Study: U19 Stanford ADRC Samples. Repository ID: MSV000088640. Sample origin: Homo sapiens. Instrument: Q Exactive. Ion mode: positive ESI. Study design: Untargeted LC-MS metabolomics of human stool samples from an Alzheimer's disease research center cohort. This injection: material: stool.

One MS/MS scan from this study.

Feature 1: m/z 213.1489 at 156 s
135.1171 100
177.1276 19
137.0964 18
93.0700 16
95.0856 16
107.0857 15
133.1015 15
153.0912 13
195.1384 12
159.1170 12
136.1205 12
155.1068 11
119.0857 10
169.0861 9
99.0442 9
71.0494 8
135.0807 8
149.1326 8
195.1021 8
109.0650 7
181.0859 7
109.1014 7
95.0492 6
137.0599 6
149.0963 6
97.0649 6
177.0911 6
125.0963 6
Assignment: C12H21O3+; most likely C12H20O3 as [M+H]+. No structure assigned. This scan alone may not settle the call.
Possible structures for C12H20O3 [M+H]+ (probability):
  6% cucurbic acid, CCC=CCC1C(O)CCC1CC(=O)O
  5% CC1C(C2(C)CCC(=O)O2)CCC1(C)O
  4% CC(=O)C=C1C(C)(C)CC(O)CC1(C)O
  85% something else
Annotated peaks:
  195.1384: C12H19O2+
  177.1276: C12H17O+
  169.0861: C9H13O3+
  159.1170: C12H15+
  155.1068: C9H15O2+
  153.0912: C9H13O2+
  149.1326: C11H17+
  149.0963: C10H13O+
  137.0964: C9H13O+
  135.1171: C10H15+
  135.0807: C9H11O+
  133.1015: C10H13+
  125.0963: C8H13O+
  119.0857: C9H11+
  109.1014: C8H13+
  109.0650: C7H9O+
  107.0857: C8H11+
  99.0442: C5H7O2+
  97.0649: C6H9O+
  95.0856: C7H11+
  95.0492: C6H7O+
  93.0700: C7H9+
  71.0494: C4H7O+
